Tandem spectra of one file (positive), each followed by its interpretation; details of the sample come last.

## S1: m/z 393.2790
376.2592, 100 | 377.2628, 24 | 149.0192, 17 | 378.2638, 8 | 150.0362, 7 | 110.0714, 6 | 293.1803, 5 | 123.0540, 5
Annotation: Best ion formula, uncertain: C21H37N4O3+. Estimated probability 0.64. RT 1407 s.
Annotated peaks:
  376.2592 C21H34N3O3+ (NH3 lost)
  123.0540 C6H7N2O+
  110.0714 C5H8N3+
Chance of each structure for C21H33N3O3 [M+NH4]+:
  CC(C)(C)C(=O)Nc1cc(NC(=O)C(C)(C)C)cc(NC(=O)C(C)(C)C)c1: 0.25
  something else: 0.75

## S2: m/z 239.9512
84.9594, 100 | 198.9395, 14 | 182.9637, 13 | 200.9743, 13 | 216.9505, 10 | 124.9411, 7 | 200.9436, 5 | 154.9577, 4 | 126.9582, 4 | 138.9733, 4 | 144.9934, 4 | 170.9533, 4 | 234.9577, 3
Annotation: Likely inorganic or metal-containing ion. Estimated probability 0.80. RT 43 s.

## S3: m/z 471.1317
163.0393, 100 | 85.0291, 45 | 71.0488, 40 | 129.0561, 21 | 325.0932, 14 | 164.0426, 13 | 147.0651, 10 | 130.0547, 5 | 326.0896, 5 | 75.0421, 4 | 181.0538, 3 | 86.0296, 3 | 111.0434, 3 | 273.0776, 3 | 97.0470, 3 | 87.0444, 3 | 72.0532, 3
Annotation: Likely metal adduct ion. Estimated probability 0.58. RT 343 s.

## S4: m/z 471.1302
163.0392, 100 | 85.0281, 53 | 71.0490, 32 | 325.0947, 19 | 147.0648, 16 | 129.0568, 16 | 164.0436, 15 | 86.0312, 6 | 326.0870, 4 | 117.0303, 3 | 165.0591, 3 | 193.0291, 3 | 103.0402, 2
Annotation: Likely metal adduct ion. Estimated probability 0.58. RT 342 s.

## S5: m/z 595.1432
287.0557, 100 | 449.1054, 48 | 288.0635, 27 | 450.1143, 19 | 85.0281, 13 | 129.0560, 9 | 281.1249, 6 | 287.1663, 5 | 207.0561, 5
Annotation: Ion C30H27O13+, likely [M+H]+ of C30H26O13; structure open. Class: Flavonoids. Estimated probability 0.72. RT 328 s.
Annotated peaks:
  287.0557 C15H11O6+
  129.0560 C6H9O3+
  85.0281 C4H5O2+
Chance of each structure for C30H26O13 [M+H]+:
  Tiliroside, O=C(C=Cc1ccc(O)cc1)OCC1OC(Oc2c(-c3ccc(O)cc3)oc3cc(O)cc(O)c3c2=O)C(O)C(O)C1O: 0.10
  buddlenoid A, O=C(C=Cc1ccc(O)cc1)OCC1OC(Oc2cc(O)c3c(=O)c(O)c(-c4ccc(O)cc4)oc3c2)C(O)C(O)C1O: 0.05
  O=C(C=Cc1ccc(O)cc1)OCC1OC(Oc2cc3c(O)cc(=O)cc-3oc2-c2ccc(O)c(O)c2)C(O)C(O)C1O: 0.04
  7-O-(4-Hydroxycinnamoyl) astragalin, O=C(C=Cc1ccc(O)cc1)Oc1cc(O)c2c(=O)c(OC3OC(CO)C(O)C(O)C3O)c(-c3ccc(O)cc3)oc2c1: 0.03
  something else: 0.78

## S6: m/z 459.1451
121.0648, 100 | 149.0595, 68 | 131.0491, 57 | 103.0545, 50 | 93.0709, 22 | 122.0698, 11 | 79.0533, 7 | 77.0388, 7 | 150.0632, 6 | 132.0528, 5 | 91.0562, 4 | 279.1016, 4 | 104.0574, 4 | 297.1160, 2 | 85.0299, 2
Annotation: Best ion formula, uncertain: C20H27O12+. Estimated probability 0.51. RT 470 s.
Annotated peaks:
  279.1016 C18H15O3+
  149.0595 C9H9O2+
  131.0491 C9H7O+
  121.0648 C8H9O+
  103.0545 C8H7+
  93.0709 C7H9+
  79.0533 C6H7+
  77.0388 C6H5+

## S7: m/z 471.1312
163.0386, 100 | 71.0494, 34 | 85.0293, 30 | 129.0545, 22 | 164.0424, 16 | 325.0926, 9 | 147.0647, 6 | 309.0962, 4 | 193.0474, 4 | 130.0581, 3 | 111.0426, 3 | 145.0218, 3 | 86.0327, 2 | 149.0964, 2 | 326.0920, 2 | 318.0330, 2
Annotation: Likely metal adduct ion. Estimated probability 0.58. RT 341 s.

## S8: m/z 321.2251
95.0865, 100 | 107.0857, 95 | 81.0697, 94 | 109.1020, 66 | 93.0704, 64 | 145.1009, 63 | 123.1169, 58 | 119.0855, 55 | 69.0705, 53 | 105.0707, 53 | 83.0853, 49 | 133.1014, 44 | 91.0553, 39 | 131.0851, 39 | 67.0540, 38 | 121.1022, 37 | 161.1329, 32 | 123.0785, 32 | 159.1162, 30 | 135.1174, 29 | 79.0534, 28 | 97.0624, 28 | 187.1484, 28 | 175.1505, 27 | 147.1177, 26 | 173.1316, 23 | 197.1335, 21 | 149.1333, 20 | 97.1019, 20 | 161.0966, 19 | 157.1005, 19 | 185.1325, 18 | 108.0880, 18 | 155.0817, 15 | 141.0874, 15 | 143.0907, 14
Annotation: Best ion formula, uncertain: C16H33O6+. The call may need more than this one scan. Estimated probability 0.54. RT 791 s.
Annotated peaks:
  187.1484 C14H19+
  173.1316 C13H17+
  161.1329 C12H17+
  161.0966 C11H13O+
  159.1162 C12H15+
  157.1005 C12H13+
  149.1333 C11H17+
  147.1177 C11H15+
  145.1009 C11H13+
  135.1174 C10H15+
  133.1014 C10H13+
  131.0851 C10H11+
  123.1169 C9H15+
  123.0785 C8H11O+
  121.1022 C9H13+
  119.0855 C9H11+
  109.1020 C8H13+
  107.0857 C8H11+
  105.0707 C8H9+
  97.1019 C7H13+
  95.0865 C7H11+
  93.0704 C7H9+
  91.0553 C7H7+
  83.0853 C6H11+
  81.0697 C6H9+
  79.0534 C6H7+
  69.0705 C5H9+
  67.0540 C5H7+

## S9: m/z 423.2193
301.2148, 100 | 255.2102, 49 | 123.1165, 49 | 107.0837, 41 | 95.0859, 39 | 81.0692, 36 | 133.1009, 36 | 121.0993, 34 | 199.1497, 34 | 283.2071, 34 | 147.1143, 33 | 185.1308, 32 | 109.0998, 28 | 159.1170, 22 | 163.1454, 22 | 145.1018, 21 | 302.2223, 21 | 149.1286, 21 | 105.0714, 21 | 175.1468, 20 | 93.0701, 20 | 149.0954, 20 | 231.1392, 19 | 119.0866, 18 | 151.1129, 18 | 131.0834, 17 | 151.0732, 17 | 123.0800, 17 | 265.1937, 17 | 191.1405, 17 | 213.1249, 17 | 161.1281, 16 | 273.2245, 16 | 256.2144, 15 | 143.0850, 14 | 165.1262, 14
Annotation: Best ion formula, uncertain: C23H35O5S+. This ion alone may not settle the call. Estimated probability 0.69. RT 754 s.
Annotated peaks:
  301.2148 C20H29O2+
  265.1937 C20H25+
  255.2102 C19H27+
  213.1249 C15H17O+
  185.1308 C14H17+
  175.1468 C13H19+
  165.1262 C11H17O+
  159.1170 C12H15+
  151.1129 C10H15O+
  149.0954 C10H13O+
  145.1018 C11H13+
  143.0850 C11H11+
  133.1009 C10H13+
  123.1165 C9H15+
  123.0800 C8H11O+
  121.0993 C9H13+
  119.0866 C9H11+
  109.0998 C8H13+
  107.0837 C8H11+
  95.0859 C7H11+
  93.0701 C7H9+
  81.0692 C6H9+

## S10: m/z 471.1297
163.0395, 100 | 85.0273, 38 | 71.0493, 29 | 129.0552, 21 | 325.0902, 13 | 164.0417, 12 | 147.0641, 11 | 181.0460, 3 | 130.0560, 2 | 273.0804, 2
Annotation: Likely metal adduct ion. Estimated probability 0.58. RT 356 s.

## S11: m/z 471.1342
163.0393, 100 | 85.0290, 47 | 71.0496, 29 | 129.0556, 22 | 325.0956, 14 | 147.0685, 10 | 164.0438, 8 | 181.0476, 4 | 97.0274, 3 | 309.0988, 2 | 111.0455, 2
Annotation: Likely metal adduct ion. Estimated probability 0.58. RT 355 s.

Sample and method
Mass spectrometer: micrOTOF-Q II
Study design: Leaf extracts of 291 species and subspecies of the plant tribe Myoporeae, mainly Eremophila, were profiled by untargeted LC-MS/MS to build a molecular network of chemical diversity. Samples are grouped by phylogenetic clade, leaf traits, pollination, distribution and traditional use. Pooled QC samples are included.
This injection: run type: pooled QC
Data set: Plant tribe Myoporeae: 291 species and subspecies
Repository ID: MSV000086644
